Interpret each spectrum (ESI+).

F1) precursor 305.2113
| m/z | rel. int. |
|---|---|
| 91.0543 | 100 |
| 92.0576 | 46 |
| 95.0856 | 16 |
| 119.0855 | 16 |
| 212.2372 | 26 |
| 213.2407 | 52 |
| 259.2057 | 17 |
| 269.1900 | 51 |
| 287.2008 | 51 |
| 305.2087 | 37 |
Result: C19H29O3+; most likely C19H28O3 as [M+H]+. No structure assigned. A better scan would help confirm this. Confidence 0.88. Retention time: 613 s.
Annotated peaks: 91.0543 C7H7+; 95.0856 C7H11+; 119.0855 C9H11+ (loss of C10H18O3); 259.2057 C18H27O+ (loss of CH2O2); 269.1900 C19H25O+ (loss of 2 H2O); 287.2008 C19H27O2+ (loss of H2O); 305.2087 C19H29O3+ (precursor)

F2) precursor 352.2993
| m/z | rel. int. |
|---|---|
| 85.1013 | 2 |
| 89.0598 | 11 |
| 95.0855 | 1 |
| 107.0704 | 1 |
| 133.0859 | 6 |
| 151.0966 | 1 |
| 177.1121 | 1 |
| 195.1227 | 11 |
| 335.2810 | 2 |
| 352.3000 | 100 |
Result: Fragments with one fitting formula: 151.0966 C6H15O4+, 133.0859 C6H13O3+, 107.0704 C4H11O3+, 95.0855 C7H11+, 89.0598 C4H9O2+, 85.1013 C6H13+. Often a marker: 133.0859 (polyethylene glycol unit), 89.0598 (polyethylene glycol unit); isomers are possible. Retention time: 616 s.

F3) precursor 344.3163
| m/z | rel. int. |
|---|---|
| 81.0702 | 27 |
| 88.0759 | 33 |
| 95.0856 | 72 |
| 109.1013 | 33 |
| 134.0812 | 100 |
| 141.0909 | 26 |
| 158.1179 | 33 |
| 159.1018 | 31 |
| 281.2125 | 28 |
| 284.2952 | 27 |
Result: Neutral losses: C2H4O2 to 284.2952. Formula candidates: C20H42NO3+ (82% of fragment height). Assuming C20H42NO3+: fragment formulas: 284.2952 C18H38NO+, 159.1018 C8H15O3+, 158.1179 C8H16NO2+, 141.0909 C8H13O2+, 134.0812 C5H12NO3+, 109.1013 C8H13+, 95.0856 C7H11+, 88.0759 C4H10NO+, 81.0702 C6H9+. Retention time: 618 s.

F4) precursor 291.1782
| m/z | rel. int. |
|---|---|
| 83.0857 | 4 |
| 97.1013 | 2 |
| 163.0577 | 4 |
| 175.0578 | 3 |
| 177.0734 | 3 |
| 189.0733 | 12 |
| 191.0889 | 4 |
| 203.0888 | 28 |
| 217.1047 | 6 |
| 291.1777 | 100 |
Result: Ion formula probably C18H27OS+. Confidence 0.90. Retention time: 618 s.
Annotated peaks: 83.0857 C6H11+; 97.1013 C7H13+ (loss of C11H14OS); 163.0577 C10H11S+ (loss of C8H16O); 175.0578 C11H11S+ (loss of C7H16O); 177.0734 C11H13S+ (loss of C7H14O); 189.0733 C12H13S+ (loss of C6H14O); 191.0889 C12H15S+ (loss of C6H12O); 203.0888 C13H15S+ (loss of C5H12O); 217.1047 C14H17S+ (loss of C4H10O); 291.1777 C18H27OS+ (precursor)

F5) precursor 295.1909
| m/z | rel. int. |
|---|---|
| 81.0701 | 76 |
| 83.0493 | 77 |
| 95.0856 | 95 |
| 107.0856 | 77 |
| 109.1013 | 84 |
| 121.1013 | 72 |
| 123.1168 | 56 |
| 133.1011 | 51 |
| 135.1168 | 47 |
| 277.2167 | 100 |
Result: The ion is C17H27O4+. Confidence 0.99. Retention time: 619 s.
Annotated peaks: 81.0701 C6H9+; 83.0493 C5H7O+; 95.0856 C7H11+; 107.0856 C8H11+ (loss of C9H16O4); 109.1013 C8H13+ (loss of C9H14O4); 121.1013 C9H13+ (loss of C8H14O4); 123.1168 C9H15+ (loss of C8H12O4); 133.1011 C10H13+ (loss of C7H14O4); 135.1168 C10H15+ (loss of C7H12O4)

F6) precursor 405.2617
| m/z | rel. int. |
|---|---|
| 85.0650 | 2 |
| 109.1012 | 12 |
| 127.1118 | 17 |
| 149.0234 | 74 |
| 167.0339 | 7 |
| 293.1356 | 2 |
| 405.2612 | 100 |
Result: [M+Na]+ of C22H38O5, probably Triton X-45(n=4), CC(C)(C)CC(C)(C)c1ccc(OCCOCCOCCOCCO)cc1. This ion alone may not settle the call. Confidence 0.70. Retention time: 627 s.
Annotated peaks: 109.1012 C8H13+; 127.1118 C8H15O+; 149.0234 C8H5O3+; 167.0339 C8H7O4+; 405.2612 C22H38NaO5+ (precursor)

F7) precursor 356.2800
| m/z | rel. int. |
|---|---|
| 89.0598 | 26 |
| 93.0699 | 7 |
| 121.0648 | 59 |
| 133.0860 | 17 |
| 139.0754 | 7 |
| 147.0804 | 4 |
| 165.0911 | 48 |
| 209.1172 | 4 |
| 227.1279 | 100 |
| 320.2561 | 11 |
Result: [M+NH4]+ of C20H34O4; best candidate, uncertain: CC(C)(C)CC(C)(C)c1ccc(OCCOCCOCCO)cc1. Likely class: Benzene and substituted derivatives. Confidence 0.63. Retention time: 627 s.
Structure candidates for C20H34O4 [M+NH4]+, most likely first: CC(C)(C)CC(C)(C)c1ccc(OCCOCCOCCO)cc1: 63%; CCCCCC(C)(C)c1ccc(OCCOCCOCCO)cc1: 6%; none of these: 31%
Annotated peaks: 93.0699 C7H9+; 121.0648 C8H9O+; 139.0754 C8H11O2+; 165.0911 C10H13O2+ (loss of C10H25NO2); 227.1279 C12H19O4+ (loss of C8H19N)

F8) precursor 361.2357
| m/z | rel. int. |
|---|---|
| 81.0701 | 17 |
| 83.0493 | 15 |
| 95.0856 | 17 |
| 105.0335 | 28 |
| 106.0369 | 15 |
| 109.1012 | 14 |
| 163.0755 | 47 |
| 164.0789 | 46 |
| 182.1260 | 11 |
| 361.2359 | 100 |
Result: [M+Na]+ of C20H34O4; best candidate, uncertain: CC(C)(C)CC(C)(C)c1ccc(OCCOCCOCCO)cc1. This ion alone may not settle the call. Confidence 0.60. Retention time: 628 s.
Annotated peaks: 81.0701 C6H9+; 83.0493 C5H7O+; 95.0856 C7H11+; 105.0335 C7H5O+; 109.1012 C8H13+; 163.0755 C10H11O2+ (loss of C10H23NaO2); 361.2359 C20H34NaO4+ (precursor)

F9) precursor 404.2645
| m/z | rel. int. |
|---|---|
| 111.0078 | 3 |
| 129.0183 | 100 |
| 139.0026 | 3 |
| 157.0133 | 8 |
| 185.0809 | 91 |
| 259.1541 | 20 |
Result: C20H38NO7+; most likely C20H34O7 as [M+NH4]+. No structure assigned. Confidence 0.87. Retention time: 633 s.
Annotated peaks: 129.0183 C5H5O4+; 157.0133 C6H5O5+; 185.0809 C9H13O4+; 259.1541 C13H23O5+ (loss of C7H15NO2)

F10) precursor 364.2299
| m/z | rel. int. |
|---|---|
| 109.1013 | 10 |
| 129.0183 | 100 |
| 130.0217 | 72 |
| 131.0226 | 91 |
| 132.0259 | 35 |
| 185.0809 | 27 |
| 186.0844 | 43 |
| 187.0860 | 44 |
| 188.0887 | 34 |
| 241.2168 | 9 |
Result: Fragments with one fitting formula: 129.0183 C5H5O4+, 109.1013 C8H13+. Retention time: 634 s.

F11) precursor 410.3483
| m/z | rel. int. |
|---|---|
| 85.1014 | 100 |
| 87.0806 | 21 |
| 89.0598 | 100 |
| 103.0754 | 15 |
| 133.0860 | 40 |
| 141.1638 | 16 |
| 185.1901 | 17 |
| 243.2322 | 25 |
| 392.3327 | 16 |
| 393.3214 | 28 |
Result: Tentatively 2-[2-[2-[2-(2-undecoxyethoxy)ethoxy]ethoxy]ethoxy]ethanol, CCCCCCCCCCCOCCOCCOCCOCCOCCO or a related isomer (C21H44O6, [M+NH4]+). Likely class: Organooxygen compounds. Confidence 0.50. Retention time: 636 s.
Annotated peaks: 85.1014 C6H13+; 87.0806 C5H11O+; 103.0754 C5H11O2+; 141.1638 C10H21+; 185.1901 C12H25O+; 393.3214 C21H45O6+ (loss of NH3)

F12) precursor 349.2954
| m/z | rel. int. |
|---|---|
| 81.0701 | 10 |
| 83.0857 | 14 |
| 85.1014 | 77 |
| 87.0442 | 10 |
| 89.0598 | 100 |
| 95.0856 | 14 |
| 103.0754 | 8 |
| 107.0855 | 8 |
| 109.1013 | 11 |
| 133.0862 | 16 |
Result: C19H41O5+; most likely C19H40O5 as [M+H]+. No structure assigned. Likely class: Organooxygen compounds. Confidence 0.94. Retention time: 636 s.
Structure candidates for C19H40O5 [M+H]+, most likely first: CCCCCCCCCCOCCOCCOCCOCC(C)O (in silico): 8%; CCCCCCCCCCOCC(C)OCCOCCOCCO (in silico): 3%; CCCCCCCCCCOCCOCCOCCOCCCO (in silico): 3%; none of these: 86%
Annotated peaks: 81.0701 C6H9+; 83.0857 C6H11+; 85.1014 C6H13+; 87.0442 C4H7O2+; 95.0856 C7H11+; 103.0754 C5H11O2+; 107.0855 C8H11+; 109.1013 C8H13+

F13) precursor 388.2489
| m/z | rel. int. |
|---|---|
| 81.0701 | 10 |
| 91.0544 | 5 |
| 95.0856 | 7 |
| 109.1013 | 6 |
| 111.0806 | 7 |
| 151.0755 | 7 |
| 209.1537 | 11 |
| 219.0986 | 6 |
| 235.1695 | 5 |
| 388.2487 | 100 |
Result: Ion formula probably C23H34NO4+. Confidence 0.84. Retention time: 639 s.
Annotated peaks: 81.0701 C6H9+; 91.0544 C7H7+; 95.0856 C7H11+; 109.1013 C8H13+; 111.0806 C7H11O+; 151.0755 C9H11O2+; 209.1537 C13H21O2+ (loss of C10H13NO2); 235.1695 C15H23O2+ (loss of C8H11NO2); 388.2487 C23H34NO4+ (precursor)

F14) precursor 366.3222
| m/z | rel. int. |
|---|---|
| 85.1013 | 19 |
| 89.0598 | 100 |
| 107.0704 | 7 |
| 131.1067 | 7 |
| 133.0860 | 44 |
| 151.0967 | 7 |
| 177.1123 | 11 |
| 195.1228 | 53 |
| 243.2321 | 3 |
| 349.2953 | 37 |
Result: Neutral losses: NH3 to 349.2953. Fragments with one fitting formula: 151.0967 C6H15O4+, 133.0860 C6H13O3+, 131.1067 C7H15O2+, 107.0704 C4H11O3+, 89.0598 C4H9O2+, 85.1013 C6H13+. Often a marker: 133.0860 (polyethylene glycol unit), 89.0598 (polyethylene glycol unit); isomers are possible. Retention time: 641 s.

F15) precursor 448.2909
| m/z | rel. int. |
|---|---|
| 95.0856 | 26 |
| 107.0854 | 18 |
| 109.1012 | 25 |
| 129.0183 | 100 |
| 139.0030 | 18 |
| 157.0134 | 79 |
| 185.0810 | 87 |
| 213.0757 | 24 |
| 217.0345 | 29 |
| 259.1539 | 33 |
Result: Ion formula probably C22H42NO8+. A better scan would help confirm this. Confidence 0.81. Retention time: 649 s.
Annotated peaks: 95.0856 C7H11+; 107.0854 C8H11+; 109.1012 C8H13+; 129.0183 C5H5O4+; 157.0134 C6H5O5+; 185.0810 C9H13O4+; 213.0757 C10H13O5+; 217.0345 C8H9O7+; 259.1539 C13H23O5+ (loss of C9H19NO3)

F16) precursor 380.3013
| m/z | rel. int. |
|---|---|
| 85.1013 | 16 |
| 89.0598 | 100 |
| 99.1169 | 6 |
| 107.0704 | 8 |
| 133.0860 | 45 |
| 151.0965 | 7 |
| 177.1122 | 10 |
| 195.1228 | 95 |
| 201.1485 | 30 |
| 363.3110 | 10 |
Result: C19H42NO6+; most likely C19H38O6 as [M+NH4]+. No structure assigned. Confidence 0.87. Retention time: 652 s.
Annotated peaks: 85.1013 C6H13+; 89.0598 C4H9O2+; 99.1169 C7H15+; 107.0704 C4H11O3+; 133.0860 C6H13O3+; 151.0965 C6H15O4+; 177.1122 C8H17O4+; 195.1228 C8H19O5+ (loss of C11H23NO); 201.1485 C11H21O3+ (loss of C8H21NO3)

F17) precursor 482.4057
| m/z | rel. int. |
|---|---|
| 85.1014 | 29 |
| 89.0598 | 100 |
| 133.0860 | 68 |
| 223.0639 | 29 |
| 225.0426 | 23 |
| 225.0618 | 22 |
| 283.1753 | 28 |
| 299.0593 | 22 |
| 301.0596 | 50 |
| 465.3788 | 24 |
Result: C25H56NO7+; most likely C25H52O7 as [M+NH4]+. No structure assigned. Likely class: Organooxygen compounds. A better scan would help confirm this. Confidence 0.84. Retention time: 653 s.
Structure candidates for C25H52O7 [M+NH4]+, most likely first: CCCCCCCCCCCCCOCCOCCOCCOCCOCCOCCO: 22%; CCCCCCCCCCCC(C)OCCOCCOCCOCCOCCOCCO (in silico): 6%; none of these: 72%
Annotated peaks: 85.1014 C6H13+; 283.1753 C12H27O7+ (loss of C13H29N); 465.3788 C25H53O7+ (loss of NH3)

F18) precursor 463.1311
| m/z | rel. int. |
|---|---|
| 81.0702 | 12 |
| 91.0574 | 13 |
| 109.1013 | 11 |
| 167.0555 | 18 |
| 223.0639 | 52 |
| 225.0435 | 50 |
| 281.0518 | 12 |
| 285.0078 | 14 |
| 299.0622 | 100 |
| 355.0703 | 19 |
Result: Fragments with one fitting formula: 109.1013 C8H13+, 81.0702 C6H9+. Retention time: 656 s.

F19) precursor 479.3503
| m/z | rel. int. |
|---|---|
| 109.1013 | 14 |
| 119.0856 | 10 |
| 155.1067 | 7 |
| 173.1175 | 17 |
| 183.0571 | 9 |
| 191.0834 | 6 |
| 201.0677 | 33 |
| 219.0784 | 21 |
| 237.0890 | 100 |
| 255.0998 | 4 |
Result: Fragments with one fitting formula: 173.1175 C9H17O3+, 155.1067 C9H15O2+, 119.0856 C9H11+, 109.1013 C8H13+. Formula candidates: C25H52O6P+ (100% of fragment height). Retention time: 657 s.

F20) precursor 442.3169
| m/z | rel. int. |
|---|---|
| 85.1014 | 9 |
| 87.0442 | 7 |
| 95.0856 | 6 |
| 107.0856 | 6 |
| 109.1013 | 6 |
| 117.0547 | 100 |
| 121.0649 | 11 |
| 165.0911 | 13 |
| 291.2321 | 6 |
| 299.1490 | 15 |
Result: Tentatively CCCCCCCCCc1ccc(OCCOCCOCCOCC(=O)OC)cc1 or a related isomer (C24H40O6, [M+NH4]+). Confidence 0.51. Retention time: 660 s.
Structure candidates for C24H40O6 [M+NH4]+, most likely first: CCCCCCCCCc1ccc(OCCOCCOCCOCC(=O)OC)cc1: 17%; none of these: 83%
Annotated peaks: 85.1014 C6H13+; 87.0442 C4H7O2+; 95.0856 C7H11+; 107.0856 C8H11+; 109.1013 C8H13+; 117.0547 C5H9O3+; 121.0649 C8H9O+; 165.0911 C10H13O2+; 291.2321 C19H31O2+ (loss of C5H13NO4); 299.1490 C15H23O6+ (loss of C9H21N)

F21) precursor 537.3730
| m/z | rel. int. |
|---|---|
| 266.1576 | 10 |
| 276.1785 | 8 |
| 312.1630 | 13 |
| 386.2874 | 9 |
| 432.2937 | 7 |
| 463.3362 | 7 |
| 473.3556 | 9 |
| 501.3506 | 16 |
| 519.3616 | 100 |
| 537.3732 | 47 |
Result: Neutral losses: H2O to 519.3616, 2 H2O to 501.3506. Formula candidates: C30H53N2O4S+ (89% of fragment height). Top candidate: [M+H]+ of C30H52N2O4S. Assuming C30H53N2O4S+: fragments: 519.3616 C30H51N2O3S+, 501.3506 C30H49N2O2S+, 473.3556 C29H49N2OS+, 463.3362 C27H47N2O2S+, 432.2937 C26H42NO2S+, 386.2874 C25H40NS+, 312.1630 C16H26NO3S+, 276.1785 C17H26NS+, 266.1576 C15H24NOS+. Retention time: 661 s.

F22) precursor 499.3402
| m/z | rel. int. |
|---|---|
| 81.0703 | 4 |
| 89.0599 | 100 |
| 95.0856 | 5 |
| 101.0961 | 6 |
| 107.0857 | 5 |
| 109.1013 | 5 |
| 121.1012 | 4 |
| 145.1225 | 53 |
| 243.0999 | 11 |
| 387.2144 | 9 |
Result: C24H52O8P+; most likely C24H51O8P as [M+H]+. No structure assigned. Likely class: Organic phosphoric acids and derivatives. Confidence 0.90. Retention time: 662 s.
Annotated peaks: 89.0599 C4H9O2+; 95.0856 C7H11+; 101.0961 C6H13O+; 107.0857 C8H11+; 109.1013 C8H13+; 145.1225 C8H17O2+; 243.0999 C8H20O6P+; 387.2144 C16H36O8P+ (loss of C8H16)

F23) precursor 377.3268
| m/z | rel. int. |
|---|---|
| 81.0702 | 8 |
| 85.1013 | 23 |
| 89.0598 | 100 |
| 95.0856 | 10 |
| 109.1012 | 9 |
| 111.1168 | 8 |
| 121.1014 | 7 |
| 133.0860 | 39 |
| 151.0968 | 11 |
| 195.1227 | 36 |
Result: Tentatively 2-[2-[2-(2-tridecoxyethoxy)ethoxy]ethoxy]ethanol, CCCCCCCCCCCCCOCCOCCOCCOCCO or a related isomer (C21H44O5, [M+H]+). Likely class: Organooxygen compounds. Confidence 0.59. Retention time: 665 s.
Structure candidates for C21H44O5 [M+H]+, most likely first: 2-[2-[2-(2-tridecoxyethoxy)ethoxy]ethoxy]ethanol, CCCCCCCCCCCCCOCCOCCOCCOCCO: 59%; none of these: 41%
Annotated peaks: 81.0702 C6H9+; 85.1013 C6H13+; 95.0856 C7H11+; 109.1012 C8H13+; 111.1168 C8H15+; 121.1014 C9H13+; 151.0968 C6H15O4+; 195.1227 C8H19O5+ (loss of C13H26)

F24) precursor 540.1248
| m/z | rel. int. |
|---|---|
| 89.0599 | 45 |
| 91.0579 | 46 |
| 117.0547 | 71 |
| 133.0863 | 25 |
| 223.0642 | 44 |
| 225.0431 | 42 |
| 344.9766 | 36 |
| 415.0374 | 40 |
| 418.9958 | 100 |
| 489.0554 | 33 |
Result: Fragments with one fitting formula: 133.0863 C6H13O3+, 117.0547 C5H9O3+, 89.0599 C4H9O2+. Often a marker: 133.0863 (polyethylene glycol unit), 89.0599 (polyethylene glycol unit); isomers are possible. Retention time: 666 s.

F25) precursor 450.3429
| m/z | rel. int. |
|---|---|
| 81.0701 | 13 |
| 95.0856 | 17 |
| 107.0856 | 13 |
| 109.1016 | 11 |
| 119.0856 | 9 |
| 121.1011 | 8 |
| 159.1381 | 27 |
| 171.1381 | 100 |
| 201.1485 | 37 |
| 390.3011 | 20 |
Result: Ion formula probably C23H48NO7+. This ion alone may not settle the call. Confidence 0.84. Retention time: 670 s.
Annotated peaks: 81.0701 C6H9+; 95.0856 C7H11+; 107.0856 C8H11+; 109.1016 C8H13+; 119.0856 C9H11+; 121.1011 C9H13+; 159.1381 C9H19O2+; 171.1381 C10H19O2+; 201.1485 C11H21O3+

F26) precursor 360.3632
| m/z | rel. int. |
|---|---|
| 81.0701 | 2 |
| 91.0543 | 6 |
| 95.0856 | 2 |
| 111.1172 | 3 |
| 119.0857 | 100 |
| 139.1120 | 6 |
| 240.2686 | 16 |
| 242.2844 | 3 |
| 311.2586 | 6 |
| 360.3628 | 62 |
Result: Tentatively (4-ethylphenyl)methyl-dimethyl-tetradecylazanium, CCCCCCCCCCCCCC[N+](C)(C)Cc1ccc(CC)cc1 or a related isomer (C25H46N, [M]+). Likely class: Benzene and substituted derivatives. Confidence 0.60. Retention time: 671 s.
Structure candidates for C25H46N [M]+, most likely first: (4-ethylphenyl)methyl-dimethyl-tetradecylazanium, CCCCCCCCCCCCCC[N+](C)(C)Cc1ccc(CC)cc1: 60%; none of these: 40%
Annotated peaks: 91.0543 C7H7+; 119.0857 C9H11+; 240.2686 C16H34N+ (loss of C9H12); 360.3628 C25H46N+ (precursor)

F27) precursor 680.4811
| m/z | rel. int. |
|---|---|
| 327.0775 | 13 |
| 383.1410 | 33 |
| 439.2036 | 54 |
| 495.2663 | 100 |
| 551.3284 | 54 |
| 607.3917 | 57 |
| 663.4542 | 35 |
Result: [M+NH4]+ of C42H63O4P, probably Tris(2,4-di-tert-butylphenyl)phosphate, CC(C)(C)c1ccc(OP(=O)(Oc2ccc(C(C)(C)C)cc2C(C)(C)C)Oc2ccc(C(C)(C)C)cc2C(C)(C)C)c(C(C)(C)C)c1. Confidence 0.83. Retention time: 676 s.
Structure candidates for C42H63O4P [M+NH4]+, most likely first: Tris(2,4-di-tert-butylphenyl)phosphate, CC(C)(C)c1ccc(OP(=O)(Oc2ccc(C(C)(C)C)cc2C(C)(C)C)Oc2ccc(C(C)(C)C)cc2C(C)(C)C)c(C(C)(C)C)c1: 83%; none of these: 17%
Annotated peaks: 327.0775 C18H16O4P+; 383.1410 C22H24O4P+; 439.2036 C26H32O4P+; 495.2663 C30H40O4P+ (loss of C12H27N); 551.3284 C34H48O4P+ (loss of C8H19N); 607.3917 C38H56O4P+ (loss of C4H11N); 663.4542 C42H64O4P+ (loss of NH3)

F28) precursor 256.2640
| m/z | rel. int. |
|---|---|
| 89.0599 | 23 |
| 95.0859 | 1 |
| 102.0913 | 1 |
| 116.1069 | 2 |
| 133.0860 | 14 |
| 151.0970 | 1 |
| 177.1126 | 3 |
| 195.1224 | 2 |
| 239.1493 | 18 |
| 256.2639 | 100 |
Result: The ion is C16H34NO+. A better scan would help confirm this. Retention time: 677 s.

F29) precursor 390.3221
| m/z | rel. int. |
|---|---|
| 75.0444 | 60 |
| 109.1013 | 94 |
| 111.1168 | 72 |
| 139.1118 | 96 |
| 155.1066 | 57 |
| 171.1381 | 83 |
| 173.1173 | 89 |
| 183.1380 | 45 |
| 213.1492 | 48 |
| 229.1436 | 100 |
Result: Ion formula probably C21H44NO5+. Confidence 0.67. Retention time: 679 s.
Annotated peaks: 75.0444 C3H7O2+; 109.1013 C8H13+; 111.1168 C8H15+; 139.1118 C9H15O+; 155.1066 C9H15O2+; 171.1381 C10H19O2+; 173.1173 C9H17O3+; 183.1380 C11H19O2+; 213.1492 C12H21O3+ (loss of C9H23NO2)

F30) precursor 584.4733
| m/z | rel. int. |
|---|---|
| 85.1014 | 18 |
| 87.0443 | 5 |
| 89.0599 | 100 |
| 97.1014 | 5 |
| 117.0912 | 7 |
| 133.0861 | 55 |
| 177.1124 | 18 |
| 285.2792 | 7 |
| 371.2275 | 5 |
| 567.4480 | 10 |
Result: Tentatively CCCCCCCCCCCCCCOCCOCCOCCOCCOCCOCCOCCOCCO or a related isomer (C30H62O9, [M+NH4]+). Confidence 0.65. Retention time: 679 s.
Structure candidates for C30H62O9 [M+NH4]+, most likely first: CCCCCCCCCCCCCCOCCOCCOCCOCCOCCOCCOCCOCCO: 65%; none of these: 35%
Annotated peaks: 85.1014 C6H13+; 87.0443 C4H7O2+; 89.0599 C4H9O2+; 97.1014 C7H13+; 117.0912 C6H13O2+; 133.0861 C6H13O3+; 177.1124 C8H17O4+; 285.2792 C18H37O2+; 371.2275 C16H35O9+; 567.4480 C30H63O9+ (loss of NH3)

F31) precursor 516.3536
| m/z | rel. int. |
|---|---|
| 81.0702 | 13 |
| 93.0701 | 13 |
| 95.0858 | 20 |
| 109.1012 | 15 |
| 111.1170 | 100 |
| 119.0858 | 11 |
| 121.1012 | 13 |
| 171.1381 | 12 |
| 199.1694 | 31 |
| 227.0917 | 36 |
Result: C27H50NO8+; most likely C27H46O8 as [M+NH4]+. No structure assigned. Confidence 0.78. Retention time: 682 s.
Annotated peaks: 81.0702 C6H9+; 93.0701 C7H9+; 95.0858 C7H11+; 109.1012 C8H13+; 111.1170 C8H15+; 119.0858 C9H11+; 121.1012 C9H13+; 171.1381 C10H19O2+; 199.1694 C12H23O2+; 227.0917 C11H15O5+

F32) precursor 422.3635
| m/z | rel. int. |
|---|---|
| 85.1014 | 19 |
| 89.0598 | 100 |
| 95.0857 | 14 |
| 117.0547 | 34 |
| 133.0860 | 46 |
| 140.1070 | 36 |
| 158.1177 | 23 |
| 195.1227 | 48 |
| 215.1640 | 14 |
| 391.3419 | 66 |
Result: C26H48NO3+; most likely C26H47NO3 as [M+H]+. No structure assigned. Confidence 0.74. Retention time: 683 s.
Annotated peaks: 85.1014 C6H13+; 95.0857 C7H11+; 117.0547 C5H9O3+; 140.1070 C8H14NO+; 158.1177 C8H16NO2+; 215.1640 C12H23O3+

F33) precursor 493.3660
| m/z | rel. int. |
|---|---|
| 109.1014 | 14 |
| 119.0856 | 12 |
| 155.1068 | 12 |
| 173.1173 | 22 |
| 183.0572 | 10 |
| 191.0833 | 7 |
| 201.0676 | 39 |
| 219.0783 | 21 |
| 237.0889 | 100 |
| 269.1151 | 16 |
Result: Formula candidates: C26H54O6P+ (100% of fragment height). Top candidate: [M+H]+ of C26H53O6P. Assuming C26H54O6P+: assigned ions: 269.1151 C10H22O6P+, 237.0889 C9H18O5P+, 219.0783 C9H16O4P+, 201.0676 C9H14O3P+, 191.0833 C8H16O3P+, 173.1173 C9H17O3+, 155.1068 C9H15O2+, 119.0856 C9H11+, 109.1014 C8H13+. Retention time: 684 s.

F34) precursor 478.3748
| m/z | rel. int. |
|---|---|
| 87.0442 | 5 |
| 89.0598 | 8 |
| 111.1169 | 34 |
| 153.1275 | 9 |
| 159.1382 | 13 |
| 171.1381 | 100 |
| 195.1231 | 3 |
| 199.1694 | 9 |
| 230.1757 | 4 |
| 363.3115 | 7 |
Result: C25H52NO7+; most likely C25H48O7 as [M+NH4]+. No structure assigned. A better scan would help confirm this. Confidence 0.78. Retention time: 685 s.
Annotated peaks: 87.0442 C4H7O2+; 111.1169 C8H15+; 153.1275 C10H17O+; 159.1382 C9H19O2+; 171.1381 C10H19O2+; 199.1694 C12H23O2+; 230.1757 C12H24NO3+; 363.3115 C20H43O5+ (loss of C5H9NO2)

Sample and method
Source given for the study: environmental samples
Mass spectrometer: Q Exactive
Preparation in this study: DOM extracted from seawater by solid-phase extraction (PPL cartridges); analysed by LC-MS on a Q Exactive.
Setting: coral reef
Extract: solid-phase extraction (PPL)
Method: Q Exactive LC-MS
Material: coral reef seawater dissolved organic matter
Data set: DOM - Curacao Coral Reef
MassIVE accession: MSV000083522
